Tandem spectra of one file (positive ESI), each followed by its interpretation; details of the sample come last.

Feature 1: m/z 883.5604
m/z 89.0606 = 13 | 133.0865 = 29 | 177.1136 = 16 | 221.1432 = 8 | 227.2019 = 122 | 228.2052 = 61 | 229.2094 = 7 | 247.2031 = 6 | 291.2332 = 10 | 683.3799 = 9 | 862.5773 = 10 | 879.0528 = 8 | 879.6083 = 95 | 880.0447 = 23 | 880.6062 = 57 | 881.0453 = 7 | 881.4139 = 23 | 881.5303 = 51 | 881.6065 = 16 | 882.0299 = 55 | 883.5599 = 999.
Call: Tentatively CCCCCCCCCCCC(=O)OCCOCCOCCOCCOCCOCCOCCOCCOCCOCCOCCOCCOCCOCCOCCO or a related isomer (C42H84O17, [M+Na]+). RT 6.2 min.

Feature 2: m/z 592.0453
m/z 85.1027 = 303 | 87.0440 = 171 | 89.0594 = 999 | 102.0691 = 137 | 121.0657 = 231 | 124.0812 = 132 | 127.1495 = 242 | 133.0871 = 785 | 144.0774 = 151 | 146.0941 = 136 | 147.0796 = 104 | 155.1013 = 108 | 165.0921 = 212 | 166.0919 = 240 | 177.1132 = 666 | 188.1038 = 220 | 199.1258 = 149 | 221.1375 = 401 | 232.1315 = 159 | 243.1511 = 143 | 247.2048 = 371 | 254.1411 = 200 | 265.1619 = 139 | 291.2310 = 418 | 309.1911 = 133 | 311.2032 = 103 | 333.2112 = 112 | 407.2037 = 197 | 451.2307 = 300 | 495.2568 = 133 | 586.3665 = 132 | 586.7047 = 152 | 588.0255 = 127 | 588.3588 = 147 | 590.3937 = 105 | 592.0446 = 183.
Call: By mass alone: 165.0921 C10H13O2+, 144.0774 C5H10N3O2+, 133.0871 C6H13O3+, 121.0657 C8H9O+, 89.0594 C4H9O2+, 87.0440 C4H7O2+. Often a marker: 133.0871 (polyethylene glycol unit), 89.0594 (polyethylene glycol unit); isomers are possible. No confident formula. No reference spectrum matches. RT 6.2 min.

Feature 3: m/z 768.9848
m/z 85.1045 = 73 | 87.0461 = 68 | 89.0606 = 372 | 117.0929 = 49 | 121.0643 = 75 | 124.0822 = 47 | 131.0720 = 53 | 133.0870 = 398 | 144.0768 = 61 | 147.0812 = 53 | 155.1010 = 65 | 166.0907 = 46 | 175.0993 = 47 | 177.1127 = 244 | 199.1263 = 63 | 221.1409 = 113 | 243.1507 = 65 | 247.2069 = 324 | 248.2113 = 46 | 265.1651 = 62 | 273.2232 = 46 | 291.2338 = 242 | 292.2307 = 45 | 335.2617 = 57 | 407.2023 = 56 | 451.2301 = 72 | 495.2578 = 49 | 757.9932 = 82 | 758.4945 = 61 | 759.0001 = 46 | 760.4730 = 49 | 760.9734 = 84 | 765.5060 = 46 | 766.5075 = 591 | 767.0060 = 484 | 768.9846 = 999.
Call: By mass alone: 144.0768 C5H10N3O2+, 133.0870 C6H13O3+, 89.0606 C4H9O2+. Often a marker: 133.0870 (polyethylene glycol unit), 89.0606 (polyethylene glycol unit); isomers are possible. No confident formula. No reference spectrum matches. RT 6.2 min.

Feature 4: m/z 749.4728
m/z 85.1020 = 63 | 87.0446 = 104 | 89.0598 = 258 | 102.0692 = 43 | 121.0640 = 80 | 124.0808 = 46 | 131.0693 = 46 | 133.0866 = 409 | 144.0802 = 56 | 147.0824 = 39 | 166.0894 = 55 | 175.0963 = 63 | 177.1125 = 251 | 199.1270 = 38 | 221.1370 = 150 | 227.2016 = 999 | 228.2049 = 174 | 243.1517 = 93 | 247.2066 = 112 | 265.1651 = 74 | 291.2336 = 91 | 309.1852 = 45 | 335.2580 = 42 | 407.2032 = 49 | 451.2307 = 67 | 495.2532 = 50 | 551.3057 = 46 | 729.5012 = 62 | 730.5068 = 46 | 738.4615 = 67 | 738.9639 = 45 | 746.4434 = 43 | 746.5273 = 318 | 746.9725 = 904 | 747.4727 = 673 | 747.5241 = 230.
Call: By mass alone: 133.0866 C6H13O3+, 89.0598 C4H9O2+, 87.0446 C4H7O2+, 85.1020 C6H13+. Often a marker: 133.0866 (polyethylene glycol unit), 89.0598 (polyethylene glycol unit); isomers are possible. No confident formula. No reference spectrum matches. RT 6.2 min.

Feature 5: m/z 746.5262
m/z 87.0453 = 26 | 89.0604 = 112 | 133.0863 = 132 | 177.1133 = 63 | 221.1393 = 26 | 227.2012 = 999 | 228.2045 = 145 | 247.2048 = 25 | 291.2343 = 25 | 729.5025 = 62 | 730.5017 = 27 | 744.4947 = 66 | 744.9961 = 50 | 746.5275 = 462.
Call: [M+NH4]+ of C36H72O14; probably CCCCCCCCCCCC(=O)OCCOCCOCCOCCOCCOCCOCCOCCOCCOCCOCCOCCO or a near isomer. (p = 0.72). RT 6.2 min.
Assigned peaks: 746.5275: C36H76NO14+ (precursor) | 729.5025: C36H73O14+ | 227.2012: C14H27O2+ | 177.1133: C8H17O4+ | 133.0863: C6H13O3+ | 89.0604: C4H9O2+
Possible structures for C36H72O14 [M+NH4]+ (probability): CCCCCCCCCCCC(=O)OCCOCCOCCOCCOCCOCCOCCOCCOCCOCCOCCOCCO (72%) | not listed (28%)

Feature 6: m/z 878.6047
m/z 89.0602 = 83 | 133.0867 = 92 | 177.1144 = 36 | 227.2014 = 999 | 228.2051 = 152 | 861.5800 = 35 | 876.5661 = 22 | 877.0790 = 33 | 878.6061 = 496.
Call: [M+NH4]+ of C42H84O17; probably CCCCCCCCCCCC(=O)OCCOCCOCCOCCOCCOCCOCCOCCOCCOCCOCCOCCOCCOCCOCCO or a near isomer. (p = 0.76). RT 6.2 min.
Assigned peaks: 878.6061: C42H88NO17+ (precursor) | 227.2014: C14H27O2+ | 133.0867: C6H13O3+ | 89.0602: C4H9O2+
Possible structures for C42H84O17 [M+NH4]+ (probability): CCCCCCCCCCCC(=O)OCCOCCOCCOCCOCCOCCOCCOCCOCCOCCOCCOCCOCCOCCOCCO (76%) | not listed (24%)

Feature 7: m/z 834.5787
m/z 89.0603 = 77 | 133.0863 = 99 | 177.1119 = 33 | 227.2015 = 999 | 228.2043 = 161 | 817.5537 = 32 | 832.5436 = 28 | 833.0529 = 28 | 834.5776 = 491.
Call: [M+NH4]+ of C40H80O16; probably CCCCCCCCCCCC(=O)OCCOCCOCCOCCOCCOCCOCCOCCOCCOCCOCCOCCOCCOCCO or a near isomer. (p = 0.76). RT 6.2 min.
Assigned peaks: 834.5776: C40H84NO16+ (precursor) | 227.2015: C14H27O2+ | 133.0863: C6H13O3+ | 89.0603: C4H9O2+
Possible structures for C40H80O16 [M+NH4]+ (probability): CCCCCCCCCCCC(=O)OCCOCCOCCOCCOCCOCCOCCOCCOCCOCCOCCOCCOCCOCCO (76%) | not listed (24%)

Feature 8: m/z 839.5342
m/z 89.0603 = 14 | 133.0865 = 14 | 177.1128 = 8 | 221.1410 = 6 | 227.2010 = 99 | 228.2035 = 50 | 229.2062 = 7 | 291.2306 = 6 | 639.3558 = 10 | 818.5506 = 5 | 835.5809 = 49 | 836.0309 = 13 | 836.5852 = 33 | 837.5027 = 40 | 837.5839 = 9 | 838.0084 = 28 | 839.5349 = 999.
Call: Tentatively CCCCCCCCCCCC(=O)OCCOCCOCCOCCOCCOCCOCCOCCOCCOCCOCCOCCOCCOCCO or a related isomer (C40H80O16, [M+Na]+). RT 6.2 min.

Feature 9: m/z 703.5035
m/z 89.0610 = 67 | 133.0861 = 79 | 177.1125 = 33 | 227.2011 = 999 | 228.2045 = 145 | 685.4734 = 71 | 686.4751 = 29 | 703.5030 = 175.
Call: Ion C34H72NO13+, likely [M+NH4]+ of C34H68O13; structure open. The selected precursor is its M+1 isotope peak. (p = 0.82). RT 6.2 min.

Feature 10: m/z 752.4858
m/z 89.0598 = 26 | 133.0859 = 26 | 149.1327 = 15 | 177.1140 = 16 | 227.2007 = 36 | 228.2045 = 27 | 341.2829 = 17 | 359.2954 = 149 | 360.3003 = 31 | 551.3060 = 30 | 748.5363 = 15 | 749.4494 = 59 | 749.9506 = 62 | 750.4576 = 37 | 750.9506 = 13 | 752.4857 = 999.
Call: By mass alone: 149.1327 C11H17+, 89.0598 C4H9O2+. Often a marker: 89.0598 (polyethylene glycol unit); isomers are possible. No confident formula. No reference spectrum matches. RT 6.2 min.

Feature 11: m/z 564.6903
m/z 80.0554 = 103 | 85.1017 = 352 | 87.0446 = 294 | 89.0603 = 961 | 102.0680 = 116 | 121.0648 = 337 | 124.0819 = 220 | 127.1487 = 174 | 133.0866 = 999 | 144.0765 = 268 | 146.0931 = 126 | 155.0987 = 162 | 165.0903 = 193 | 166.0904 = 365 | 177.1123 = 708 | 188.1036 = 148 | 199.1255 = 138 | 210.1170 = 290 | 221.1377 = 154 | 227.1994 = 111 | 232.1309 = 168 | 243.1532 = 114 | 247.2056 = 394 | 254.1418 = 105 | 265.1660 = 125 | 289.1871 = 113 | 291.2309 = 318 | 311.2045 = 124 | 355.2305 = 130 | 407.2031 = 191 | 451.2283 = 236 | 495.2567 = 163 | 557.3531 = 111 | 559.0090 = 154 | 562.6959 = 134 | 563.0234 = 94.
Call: By mass alone: 144.0765 C5H10N3O2+, 133.0866 C6H13O3+, 127.1487 C9H19+, 89.0603 C4H9O2+, 87.0446 C4H7O2+, 85.1017 C6H13+. Often a marker: 133.0866 (polyethylene glycol unit), 89.0603 (polyethylene glycol unit); isomers are possible. No confident formula. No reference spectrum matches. RT 6.2 min.

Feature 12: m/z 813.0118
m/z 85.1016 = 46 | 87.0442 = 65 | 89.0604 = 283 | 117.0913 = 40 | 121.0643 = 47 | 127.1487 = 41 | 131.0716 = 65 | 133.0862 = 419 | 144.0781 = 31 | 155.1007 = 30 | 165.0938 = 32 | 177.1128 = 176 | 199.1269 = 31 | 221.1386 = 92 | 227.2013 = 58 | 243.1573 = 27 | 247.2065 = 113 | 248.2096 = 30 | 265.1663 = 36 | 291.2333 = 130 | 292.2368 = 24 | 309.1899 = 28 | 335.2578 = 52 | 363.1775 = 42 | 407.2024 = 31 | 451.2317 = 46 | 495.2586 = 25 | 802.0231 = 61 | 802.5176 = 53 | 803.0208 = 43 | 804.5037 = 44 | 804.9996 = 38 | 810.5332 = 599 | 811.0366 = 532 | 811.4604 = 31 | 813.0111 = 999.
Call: By mass alone: 127.1487 C9H19+, 117.0913 C6H13O2+, 89.0604 C4H9O2+, 87.0442 C4H7O2+, 85.1016 C6H13+. Often a marker: 89.0604 (polyethylene glycol unit); isomers are possible. No confident formula. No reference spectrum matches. RT 6.2 min.

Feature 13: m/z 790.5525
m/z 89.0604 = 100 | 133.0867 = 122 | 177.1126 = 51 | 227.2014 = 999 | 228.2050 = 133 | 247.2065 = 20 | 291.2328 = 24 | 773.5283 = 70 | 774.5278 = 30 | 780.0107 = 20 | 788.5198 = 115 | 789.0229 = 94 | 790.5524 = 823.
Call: [M+NH4]+ of C38H76O15; probably CCCCCCCCCCCC(=O)OCCOCCOCCOCCOCCOCCOCCOCCOCCOCCOCCOCCOCCO or a near isomer. (p = 0.74). RT 6.2 min.
Assigned peaks: 790.5524: C38H80NO15+ (precursor) | 773.5283: C38H77O15+ | 227.2014: C14H27O2+ | 177.1126: C8H17O4+ | 133.0867: C6H13O3+ | 89.0604: C4H9O2+
Possible structures for C38H76O15 [M+NH4]+ (probability): CCCCCCCCCCCC(=O)OCCOCCOCCOCCOCCOCCOCCOCCOCCOCCOCCOCCOCCO (74%) | not listed (26%)

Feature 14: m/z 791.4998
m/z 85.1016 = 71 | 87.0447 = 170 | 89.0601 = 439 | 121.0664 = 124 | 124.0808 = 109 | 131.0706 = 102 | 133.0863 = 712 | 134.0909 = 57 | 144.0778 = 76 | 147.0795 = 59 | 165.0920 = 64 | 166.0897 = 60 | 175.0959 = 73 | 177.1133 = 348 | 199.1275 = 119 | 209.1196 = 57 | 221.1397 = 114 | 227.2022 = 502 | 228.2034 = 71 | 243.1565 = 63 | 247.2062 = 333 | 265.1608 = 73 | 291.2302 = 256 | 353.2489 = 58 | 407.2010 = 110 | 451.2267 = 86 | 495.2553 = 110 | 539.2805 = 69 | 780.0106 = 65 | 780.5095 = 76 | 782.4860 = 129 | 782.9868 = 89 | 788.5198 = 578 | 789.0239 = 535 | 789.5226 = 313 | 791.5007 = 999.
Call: By mass alone: 165.0920 C10H13O2+, 133.0863 C6H13O3+, 131.0706 C6H11O3+, 89.0601 C4H9O2+, 87.0447 C4H7O2+, 85.1016 C6H13+. Often a marker: 133.0863 (polyethylene glycol unit), 89.0601 (polyethylene glycol unit); isomers are possible. No confident formula. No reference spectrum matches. RT 6.2 min.

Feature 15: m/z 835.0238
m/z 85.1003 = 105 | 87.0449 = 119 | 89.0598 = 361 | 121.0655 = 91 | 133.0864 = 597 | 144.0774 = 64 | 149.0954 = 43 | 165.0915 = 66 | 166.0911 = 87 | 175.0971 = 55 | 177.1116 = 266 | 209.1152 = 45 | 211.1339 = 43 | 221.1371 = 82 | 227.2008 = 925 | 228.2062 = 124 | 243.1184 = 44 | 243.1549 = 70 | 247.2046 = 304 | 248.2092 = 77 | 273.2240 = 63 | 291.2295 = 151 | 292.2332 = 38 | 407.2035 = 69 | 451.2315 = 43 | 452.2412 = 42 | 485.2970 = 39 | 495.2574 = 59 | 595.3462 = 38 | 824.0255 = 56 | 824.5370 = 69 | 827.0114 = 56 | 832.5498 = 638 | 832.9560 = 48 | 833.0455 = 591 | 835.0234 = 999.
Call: By mass alone: 144.0774 C5H10N3O2+, 133.0864 C6H13O3+, 121.0655 C8H9O+, 89.0598 C4H9O2+, 87.0449 C4H7O2+. Often a marker: 133.0864 (polyethylene glycol unit), 89.0598 (polyethylene glycol unit); isomers are possible. No confident formula. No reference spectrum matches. RT 6.2 min.

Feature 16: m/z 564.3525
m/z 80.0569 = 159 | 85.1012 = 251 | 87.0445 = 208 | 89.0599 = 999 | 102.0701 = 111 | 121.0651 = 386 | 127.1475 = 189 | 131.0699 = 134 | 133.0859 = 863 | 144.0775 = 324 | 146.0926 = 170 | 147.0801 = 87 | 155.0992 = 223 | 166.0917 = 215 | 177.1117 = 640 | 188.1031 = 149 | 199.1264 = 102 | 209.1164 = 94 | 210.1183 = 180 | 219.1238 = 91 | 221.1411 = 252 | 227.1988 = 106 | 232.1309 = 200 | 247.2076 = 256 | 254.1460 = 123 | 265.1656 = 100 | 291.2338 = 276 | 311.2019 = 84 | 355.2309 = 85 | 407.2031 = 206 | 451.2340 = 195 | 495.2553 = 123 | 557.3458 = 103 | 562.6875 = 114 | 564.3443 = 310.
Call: By mass alone: 146.0926 C5H12N3O2+, 121.0651 C8H9O+, 89.0599 C4H9O2+, 87.0445 C4H7O2+, 85.1012 C6H13+. Often a marker: 89.0599 (polyethylene glycol unit); isomers are possible. No confident formula. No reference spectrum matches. RT 6.2 min.

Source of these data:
Organism: Homo sapiens
MS platform: maXis impact HD
Study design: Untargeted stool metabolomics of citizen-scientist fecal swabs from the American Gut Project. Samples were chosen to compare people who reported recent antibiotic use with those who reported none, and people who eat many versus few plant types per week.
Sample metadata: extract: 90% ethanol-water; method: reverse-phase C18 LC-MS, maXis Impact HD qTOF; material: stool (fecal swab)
Dataset: American Gut Phase 1 - Metabolomics
Keywords: human, stool, fecal, metabolome
